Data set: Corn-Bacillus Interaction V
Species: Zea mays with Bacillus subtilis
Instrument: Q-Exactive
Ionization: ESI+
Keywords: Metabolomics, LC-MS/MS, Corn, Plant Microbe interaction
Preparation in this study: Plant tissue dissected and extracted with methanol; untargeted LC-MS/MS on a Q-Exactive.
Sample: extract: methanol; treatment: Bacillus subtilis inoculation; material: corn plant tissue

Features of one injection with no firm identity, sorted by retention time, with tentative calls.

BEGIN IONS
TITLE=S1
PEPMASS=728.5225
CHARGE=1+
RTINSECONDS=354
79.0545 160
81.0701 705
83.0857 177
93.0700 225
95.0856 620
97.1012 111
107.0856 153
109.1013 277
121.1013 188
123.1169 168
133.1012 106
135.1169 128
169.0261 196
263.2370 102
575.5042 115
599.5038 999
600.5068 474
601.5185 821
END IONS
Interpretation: Ion formula probably C40H75NO8P+. Estimated probability 0.79.
Annotated peaks: 601.5185 C39H69O4+; 599.5038 C39H67O4+; 575.5042 C37H67O4+; 263.2370 C18H31O+; 169.0261 C4H10O5P+; 135.1169 C10H15+; 133.1012 C10H13+; 123.1169 C9H15+; 121.1013 C9H13+; 109.1013 C8H13+; 107.0856 C8H11+; 97.1012 C7H13+; 95.0856 C7H11+; 93.0700 C7H9+; 83.0857 C6H11+; 81.0701 C6H9+; 79.0545 C6H7+

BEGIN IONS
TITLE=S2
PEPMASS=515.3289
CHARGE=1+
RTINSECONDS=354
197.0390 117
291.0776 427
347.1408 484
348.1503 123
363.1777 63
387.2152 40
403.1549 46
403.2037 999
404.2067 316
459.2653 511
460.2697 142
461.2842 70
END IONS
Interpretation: C31H48O4P+; most likely C31H47O4P as [M+H]+. No structure assigned. Estimated probability 0.89.
Candidates for C31H47O4P [M+H]+, with the chance of each: 0.06 CC(=O)CP(=O)(Oc1ccc(C(C)(C)C)cc1C(C)(C)C)Oc1ccc(C(C)(C)C)cc1C(C)(C)C (in silico); 0.06 CC(C)(C)c1cc2c(c(C(C)(C)C)c1)OP(=O)(O)Oc1c(cc(C(C)(C)C)cc1C(C)(C)C)CCC2; 0.88 not listed
Annotated peaks: 459.2653 C27H40O4P+ loss of C4H8; 403.2037 C23H32O4P+; 348.1503 C19H25O4P+•; 347.1408 C19H24O4P+; 291.0776 C15H16O4P+

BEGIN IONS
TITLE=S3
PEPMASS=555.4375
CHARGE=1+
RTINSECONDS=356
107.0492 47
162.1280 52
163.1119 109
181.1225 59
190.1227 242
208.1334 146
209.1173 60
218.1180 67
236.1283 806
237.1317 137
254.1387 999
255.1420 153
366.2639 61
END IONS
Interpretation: Ion formula probably C31H59N2O6+. Estimated probability 0.57.
Annotated peaks: 366.2639 C21H36NO4+; 254.1387 C13H20NO4+; 236.1283 C13H18NO3+; 218.1180 C13H16NO2+; 209.1173 C12H17O3+; 208.1334 C12H18NO2+; 190.1227 C12H16NO+; 181.1225 C11H17O2+; 163.1119 C11H15O+; 162.1280 C11H16N+; 107.0492 C7H7O+

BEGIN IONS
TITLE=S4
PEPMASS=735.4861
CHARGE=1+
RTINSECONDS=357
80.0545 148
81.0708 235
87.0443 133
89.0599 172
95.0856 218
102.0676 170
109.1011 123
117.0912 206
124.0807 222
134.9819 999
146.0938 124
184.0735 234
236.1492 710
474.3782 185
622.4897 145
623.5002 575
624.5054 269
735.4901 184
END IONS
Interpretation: Ion formula probably C40H71NaO8P+. What was isolated is the M+2 isotope of that ion. Estimated probability 0.61.

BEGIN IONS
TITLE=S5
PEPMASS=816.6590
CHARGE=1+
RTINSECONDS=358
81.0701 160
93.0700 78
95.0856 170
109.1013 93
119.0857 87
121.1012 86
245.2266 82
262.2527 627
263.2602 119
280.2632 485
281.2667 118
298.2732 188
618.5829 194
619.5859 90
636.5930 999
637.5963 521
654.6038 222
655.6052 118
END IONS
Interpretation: C46H90NO10+; most likely C46H89NO10 as [M+H]+. No structure assigned. Estimated probability 0.85.
Annotated peaks: 655.6052 C44H79O3+; 654.6038 C40H80NO5+; 636.5930 C40H78NO4+; 618.5829 C40H76NO3+; 298.2732 C18H36NO2+; 280.2632 C18H34NO+; 262.2527 C18H32N+; 245.2266 C18H29+; 121.1012 C9H13+; 119.0857 C9H11+; 109.1013 C8H13+; 95.0856 C7H11+; 93.0700 C7H9+; 81.0701 C6H9+

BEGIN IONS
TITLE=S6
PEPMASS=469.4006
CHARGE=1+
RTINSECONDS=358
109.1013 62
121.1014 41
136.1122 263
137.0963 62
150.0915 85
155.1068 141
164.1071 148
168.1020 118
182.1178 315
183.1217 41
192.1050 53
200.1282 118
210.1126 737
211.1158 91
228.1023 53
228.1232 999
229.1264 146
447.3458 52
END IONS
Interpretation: Tentative formulas, best first: C27H53N2O4+ 0.57. If right, neutral C27H52N2O4, [M+H]+. Assuming C27H53N2O4+: fragment formulas: 228.1232 C11H18NO4+, 210.1126 C11H16NO3+, 200.1282 C10H18NO3+, 182.1178 C10H16NO2+, 168.1020 C9H14NO2+, 164.1071 C10H14NO+, 155.1068 C9H15O2+, 150.0915 C9H12NO+, 137.0963 C9H13O+, 136.1122 C9H14N+, 121.1014 C9H13+, 109.1013 C8H13+. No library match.

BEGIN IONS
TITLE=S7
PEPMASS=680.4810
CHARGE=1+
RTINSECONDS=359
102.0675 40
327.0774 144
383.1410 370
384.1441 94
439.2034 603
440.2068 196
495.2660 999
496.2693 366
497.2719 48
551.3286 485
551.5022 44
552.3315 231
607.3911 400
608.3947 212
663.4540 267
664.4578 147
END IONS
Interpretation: Likely Tris(2,4-di-tert-butylphenyl)phosphate, CC(C)(C)c1ccc(OP(=O)(Oc2ccc(C(C)(C)C)cc2C(C)(C)C)Oc2ccc(C(C)(C)C)cc2C(C)(C)C)c(C(C)(C)C)c1 (C42H63O4P, [M+NH4]+). Class: Organic phosphoric acids and derivatives. Estimated probability 0.85.
Candidates for C42H63O4P [M+NH4]+, with the chance of each: 0.85 Tris(2,4-di-tert-butylphenyl)phosphate, CC(C)(C)c1ccc(OP(=O)(Oc2ccc(C(C)(C)C)cc2C(C)(C)C)Oc2ccc(C(C)(C)C)cc2C(C)(C)C)c(C(C)(C)C)c1; 0.15 not listed
Annotated peaks: 663.4540 C42H64O4P+ loss of NH3; 607.3911 C38H56O4P+ loss of C4H11N; 551.3286 C34H48O4P+; 495.2660 C30H40O4P+; 439.2034 C26H32O4P+; 383.1410 C22H24O4P+; 327.0774 C18H16O4P+

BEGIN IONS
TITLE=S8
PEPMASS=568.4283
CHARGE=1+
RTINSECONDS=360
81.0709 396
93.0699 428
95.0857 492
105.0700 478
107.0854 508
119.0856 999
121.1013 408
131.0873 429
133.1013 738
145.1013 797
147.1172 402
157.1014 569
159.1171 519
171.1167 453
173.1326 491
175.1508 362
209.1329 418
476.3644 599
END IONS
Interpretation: Low-mass fragments fit 173.1326 C13H17+, 171.1167 C13H15+, 159.1171 C12H15+, 157.1014 C12H13+, 147.1172 C11H15+, 145.1013 C11H13+, 133.1013 C10H13+, 121.1013 C9H13+, 119.0856 C9H11+, 107.0854 C8H11+, 105.0700 C8H9+, 95.0857 C7H11+, 93.0699 C7H9+. Formula: undetermined. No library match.

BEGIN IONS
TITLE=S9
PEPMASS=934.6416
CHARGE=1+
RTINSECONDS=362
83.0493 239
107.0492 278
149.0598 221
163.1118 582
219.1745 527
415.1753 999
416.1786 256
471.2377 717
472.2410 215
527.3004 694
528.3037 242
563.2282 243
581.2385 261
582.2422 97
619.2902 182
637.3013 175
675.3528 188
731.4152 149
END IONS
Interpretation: Likely CC(C)(C)c1cc(CCC(=O)OCC(CO)(COC(=O)CCc2cc(C(C)(C)C)c(O)c(C(C)(C)C)c2)COC(=O)CCc2cc(C(C)(C)C)c(O)c(C(C)(C)C)c2)cc(C(C)(C)C)c1O (C56H84O10, [M+NH4]+). Estimated probability 0.75.
Candidates for C56H84O10 [M+NH4]+, with the chance of each: 0.75 CC(C)(C)c1cc(CCC(=O)OCC(CO)(COC(=O)CCc2cc(C(C)(C)C)c(O)c(C(C)(C)C)c2)COC(=O)CCc2cc(C(C)(C)C)c(O)c(C(C)(C)C)c2)cc(C(C)(C)C)c1O; 0.25 not listed
Annotated peaks: 637.3013 C36H45O10+; 581.2385 C32H37O10+; 527.3004 C31H43O7+; 471.2377 C27H35O7+; 415.1753 C23H27O7+; 219.1745 C15H23O+ (*Cc1cc(C(C)(C)C)c(O)c(C(C)(C)C)c1); 163.1118 C11H15O+; 149.0598 C9H9O2+; 107.0492 C7H7O+ hydroxybenzyl; 83.0493 C5H7O+

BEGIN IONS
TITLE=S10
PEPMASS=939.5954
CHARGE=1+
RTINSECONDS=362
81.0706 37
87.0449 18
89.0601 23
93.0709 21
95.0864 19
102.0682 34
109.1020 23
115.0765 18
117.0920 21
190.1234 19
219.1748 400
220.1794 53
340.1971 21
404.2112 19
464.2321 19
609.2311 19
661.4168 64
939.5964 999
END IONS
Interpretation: Ion formula probably C56H84NaO10+. Estimated probability 0.62.
Candidates for C56H84O10 [M+Na]+, with the chance of each: 0.34 CC(C)(C)c1cc(CCC(=O)OCC(CO)(COC(=O)CCc2cc(C(C)(C)C)c(O)c(C(C)(C)C)c2)COC(=O)CCc2cc(C(C)(C)C)c(O)c(C(C)(C)C)c2)cc(C(C)(C)C)c1O; 0.66 not listed
Annotated peaks: 939.5964 precursor; 219.1748 C15H23O+; 117.0920 C6H13O2+; 109.1020 C8H13+; 95.0864 C7H11+; 93.0709 C7H9+; 87.0449 C4H7O2+; 81.0706 C6H9+

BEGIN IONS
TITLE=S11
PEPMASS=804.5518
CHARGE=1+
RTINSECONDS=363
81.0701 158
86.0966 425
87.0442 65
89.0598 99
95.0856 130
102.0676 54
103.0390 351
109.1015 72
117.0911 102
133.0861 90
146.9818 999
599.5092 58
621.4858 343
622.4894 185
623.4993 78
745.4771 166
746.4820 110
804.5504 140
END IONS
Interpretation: A weak lead: PC 36:4, C44H80NO8P, [M+Na]+. Estimated probability 0.57.
Annotated peaks: 804.5504 precursor; 745.4771 C41H71NaO8P+ loss of C3H9N; 146.9818 C2H5NaO4P+; 117.0911 C6H13O2+; 109.1015 C8H13+; 103.0390 C4H7O3+; 95.0856 C7H11+; 87.0442 C4H7O2+; 86.0966 C5H12N+; 81.0701 C6H9+

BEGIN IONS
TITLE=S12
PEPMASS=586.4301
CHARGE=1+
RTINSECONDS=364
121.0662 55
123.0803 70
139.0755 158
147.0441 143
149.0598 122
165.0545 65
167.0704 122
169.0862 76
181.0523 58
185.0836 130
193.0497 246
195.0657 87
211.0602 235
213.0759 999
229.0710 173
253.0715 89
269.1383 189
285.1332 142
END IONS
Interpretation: Ion formula probably C32H60NO8+. Estimated probability 0.59.
Annotated peaks: 285.1332 C14H21O6+; 269.1383 C14H21O5+; 253.0715 C12H13O6+; 229.0710 C10H13O6+; 213.0759 C10H13O5+; 211.0602 C10H11O5+; 195.0657 C10H11O4+; 193.0497 C10H9O4+; 185.0836 C12H11NO+•; 169.0862 C9H13O3+; 167.0704 C9H11O3+; 165.0545 C9H9O3+; 149.0598 C9H9O2+; 147.0441 C9H7O2+; 139.0755 C8H11O2+; 123.0803 C8H11O+

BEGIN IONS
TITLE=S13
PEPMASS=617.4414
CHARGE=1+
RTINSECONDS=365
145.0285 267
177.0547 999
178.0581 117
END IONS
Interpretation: Tentatively COc1cc(C=CC(=O)OCC2COC(=O)CCCCCCCCCCCCCCCCCCCCCCCO2)ccc1O or a related isomer (C37H60O7, [M+H]+). Estimated probability 0.51.
Candidates, with the chance of each: 0.32 COc1cc(C=CC(=O)OCC2COC(=O)CCCCCCCCCCCCCCCCCCCCCCCO2)ccc1O as [M+H]+; 0.09 COc1cc(C=CC(=O)OCCCCCCCCCCCCCCCCCCCCCCCC(=O)OCC(O)CO)ccc1O as [M+H-H2O]+; 0.59 not listed
Annotated peaks: 177.0547 C10H9O3+; 145.0285 C9H5O2+

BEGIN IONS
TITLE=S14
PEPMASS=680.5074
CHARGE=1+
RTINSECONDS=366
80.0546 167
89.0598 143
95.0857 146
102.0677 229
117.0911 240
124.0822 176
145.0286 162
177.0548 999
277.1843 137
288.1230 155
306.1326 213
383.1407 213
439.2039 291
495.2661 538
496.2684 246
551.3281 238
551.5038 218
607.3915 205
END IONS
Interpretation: Ion formula probably C39H70NO8+. This scan alone may not settle the call. Estimated probability 0.68.
Annotated peaks: 551.5038 C35H67O4+; 306.1326 C16H20NO5+; 288.1230 C16H18NO4+; 177.0548 C10H9O3+; 145.0286 C9H5O2+; 117.0911 C6H13O2+; 95.0857 C7H11+

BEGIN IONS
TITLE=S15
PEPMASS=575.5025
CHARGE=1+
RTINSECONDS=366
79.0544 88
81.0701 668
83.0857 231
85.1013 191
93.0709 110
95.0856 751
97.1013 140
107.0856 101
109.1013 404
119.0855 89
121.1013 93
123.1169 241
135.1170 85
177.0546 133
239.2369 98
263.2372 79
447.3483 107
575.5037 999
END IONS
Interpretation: Tentative formulas, best first: C37H67O4+ 0.79. Assuming C37H67O4+: main product ions: 447.3483 C28H47O4+, 263.2372 C18H31O+, 239.2369 C16H31O+, 177.0546 C10H9O3+, 135.1170 C10H15+, 123.1169 C9H15+, 121.1013 C9H13+, 119.0855 C9H11+, 109.1013 C8H13+, 107.0856 C8H11+, 97.1013 C7H13+, 95.0856 C7H11+, 93.0709 C7H9+, 85.1013 C6H13+, 83.0857 C6H11+, 81.0701 C6H9+, 79.0544 C6H7+. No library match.

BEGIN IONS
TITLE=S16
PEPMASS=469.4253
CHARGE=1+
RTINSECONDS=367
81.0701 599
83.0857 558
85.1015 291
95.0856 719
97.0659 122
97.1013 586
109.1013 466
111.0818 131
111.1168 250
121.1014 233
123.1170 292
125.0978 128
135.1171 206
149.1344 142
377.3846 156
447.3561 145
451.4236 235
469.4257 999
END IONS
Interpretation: A weak lead: MG 26:1, C29H56O4, [M+H]+. Estimated probability 0.52.
Annotated peaks: 469.4257 precursor; 135.1171 C10H15+; 123.1170 C9H15+; 121.1014 C9H13+; 111.1168 C8H15+; 109.1013 C8H13+; 97.1013 C7H13+; 95.0856 C7H11+; 85.1015 C6H13+; 83.0857 C6H11+; 81.0701 C6H9+

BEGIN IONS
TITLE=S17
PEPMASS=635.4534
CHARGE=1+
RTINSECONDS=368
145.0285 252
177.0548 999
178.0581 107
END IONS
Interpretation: Tentatively COc1cc(C=CC(=O)OCCCCCCCCCCCCCCCCCCCCCCCC(=O)OCC(O)CO)ccc1O or a related isomer (C37H62O8, [M+H]+). Class: Cinnamic acids and derivatives. Estimated probability 0.52.
Candidates for C37H62O8 [M+H]+, with the chance of each: 0.24 COc1cc(C=CC(=O)OCCCCCCCCCCCCCCCCCCCCCCCC(=O)OCC(O)CO)ccc1O; 0.03 COc1cc(C=CC(=O)OCC(O)COC(=O)CCCCCCCCCCCCCCCCCCCCCCCO)ccc1O (in silico); 0.73 not listed
Annotated peaks: 177.0548 C10H9O3+; 145.0285 C9H5O2+

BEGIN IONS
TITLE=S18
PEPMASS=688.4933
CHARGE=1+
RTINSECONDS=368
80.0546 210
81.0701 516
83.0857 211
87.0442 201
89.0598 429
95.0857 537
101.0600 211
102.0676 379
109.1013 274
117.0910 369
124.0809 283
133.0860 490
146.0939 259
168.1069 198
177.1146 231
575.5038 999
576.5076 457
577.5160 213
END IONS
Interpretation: Ion formula probably C37H71NO8P+. Class: Glycerophospholipids. This scan alone may not settle the call. Estimated probability 0.88.
Annotated peaks: 117.0910 C6H13O2+; 109.1013 C8H13+; 101.0600 C5H9O2+; 95.0857 C7H11+; 87.0442 C4H7O2+; 83.0857 C6H11+; 81.0701 C6H9+

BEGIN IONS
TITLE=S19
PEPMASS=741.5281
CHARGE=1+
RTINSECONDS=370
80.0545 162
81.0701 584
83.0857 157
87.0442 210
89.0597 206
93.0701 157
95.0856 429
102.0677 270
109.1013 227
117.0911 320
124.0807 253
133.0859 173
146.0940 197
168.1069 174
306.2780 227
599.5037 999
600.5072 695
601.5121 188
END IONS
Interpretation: The ion is C41H75NO8P+. Class: Glycerophospholipids. What was isolated is the M+1 isotope of that ion. Estimated probability 0.97.

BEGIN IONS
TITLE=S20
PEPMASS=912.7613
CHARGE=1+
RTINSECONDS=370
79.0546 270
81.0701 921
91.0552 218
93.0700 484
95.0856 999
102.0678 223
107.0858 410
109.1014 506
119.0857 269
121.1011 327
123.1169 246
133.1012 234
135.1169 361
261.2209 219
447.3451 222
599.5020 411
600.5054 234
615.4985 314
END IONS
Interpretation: Ion formula probably C57H102NO7+.
Annotated peaks: 615.4985 C39H67O5+; 599.5020 C39H67O4+; 447.3451 C28H47O4+; 261.2209 C18H29O+; 135.1169 C10H15+; 133.1012 C10H13+; 123.1169 C9H15+; 121.1011 C9H13+; 119.0857 C9H11+; 109.1014 C8H13+; 107.0858 C8H11+; 95.0856 C7H11+; 93.0700 C7H9+; 91.0552 C7H7+; 81.0701 C6H9+; 79.0546 C6H7+

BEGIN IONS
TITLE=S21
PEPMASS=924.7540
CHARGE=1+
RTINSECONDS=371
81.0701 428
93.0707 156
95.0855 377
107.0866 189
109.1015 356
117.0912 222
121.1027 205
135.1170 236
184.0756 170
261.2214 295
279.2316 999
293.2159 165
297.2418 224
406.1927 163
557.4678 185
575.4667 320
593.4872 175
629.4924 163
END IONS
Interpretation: Low-mass fragments fit 135.1170 C10H15+, 117.0912 C6H13O2+, 109.1015 C8H13+, 95.0855 C7H11+, 93.0707 C7H9+, 81.0701 C6H9+. Formula: undetermined. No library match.

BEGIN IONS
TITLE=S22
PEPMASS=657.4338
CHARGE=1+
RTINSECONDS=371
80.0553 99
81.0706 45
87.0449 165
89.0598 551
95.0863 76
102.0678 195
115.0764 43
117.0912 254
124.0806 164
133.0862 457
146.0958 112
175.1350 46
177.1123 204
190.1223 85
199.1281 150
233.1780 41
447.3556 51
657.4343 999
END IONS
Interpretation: Tentatively COc1cc(C=CC(=O)OCCCCCCCCCCCCCCCCCCCCCCCC(=O)OCC(O)CO)ccc1O or a related isomer (C37H62O8, [M+Na]+). Class: Cinnamic acids and derivatives. This ion alone may not settle the call. Estimated probability 0.50.
Annotated peaks: 657.4343 precursor; 117.0912 C6H13O2+; 95.0863 C7H11+; 87.0449 C4H7O2+; 81.0706 C6H9+

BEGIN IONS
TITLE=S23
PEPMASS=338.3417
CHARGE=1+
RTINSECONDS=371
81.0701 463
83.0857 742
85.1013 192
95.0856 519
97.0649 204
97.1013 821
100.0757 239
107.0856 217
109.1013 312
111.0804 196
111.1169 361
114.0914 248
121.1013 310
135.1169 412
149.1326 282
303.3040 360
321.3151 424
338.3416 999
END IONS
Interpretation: C22H44NO+; most likely C22H43NO as [M+H]+. No structure assigned. Class: Fatty Acyls. Estimated probability 0.98.
Annotated peaks: 338.3416 precursor; 321.3151 C22H41O+ loss of NH3; 303.3040 C22H39+ loss of H2O + NH3; 149.1326 C11H17+; 135.1169 C10H15+; 121.1013 C9H13+; 114.0914 C6H12NO+; 111.1169 C8H15+; 111.0804 C7H11O+; 109.1013 C8H13+; 107.0856 C8H11+; 100.0757 C5H10NO+; 97.1013 C7H13+; 97.0649 C6H9O+; 95.0856 C7H11+; 85.1013 C6H13+; 83.0857 C6H11+; 81.0701 C6H9+

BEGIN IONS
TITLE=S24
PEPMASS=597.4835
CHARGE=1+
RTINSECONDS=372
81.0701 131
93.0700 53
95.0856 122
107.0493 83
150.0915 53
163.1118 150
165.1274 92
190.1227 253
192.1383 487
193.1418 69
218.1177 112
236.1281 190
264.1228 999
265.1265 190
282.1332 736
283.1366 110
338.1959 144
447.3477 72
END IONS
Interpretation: Low-mass fragments fit 165.1274 C11H17O+, 163.1118 C11H15O+, 150.0915 C9H12NO+, 107.0493 C7H7O+, 95.0856 C7H11+, 93.0700 C7H9+, 81.0701 C6H9+. Formula: undetermined. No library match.

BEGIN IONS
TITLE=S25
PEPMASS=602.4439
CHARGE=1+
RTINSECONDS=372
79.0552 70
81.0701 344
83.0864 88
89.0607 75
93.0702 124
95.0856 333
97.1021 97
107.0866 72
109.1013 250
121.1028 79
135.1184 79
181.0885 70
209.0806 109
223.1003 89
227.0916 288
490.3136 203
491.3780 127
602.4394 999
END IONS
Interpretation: Low-mass fragments fit 109.1013 C8H13+, 95.0856 C7H11+, 93.0702 C7H9+, 81.0701 C6H9+. Formula: undetermined. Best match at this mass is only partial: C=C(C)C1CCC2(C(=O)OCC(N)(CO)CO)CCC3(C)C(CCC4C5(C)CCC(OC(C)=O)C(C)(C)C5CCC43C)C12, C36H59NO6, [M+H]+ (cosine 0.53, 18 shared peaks).
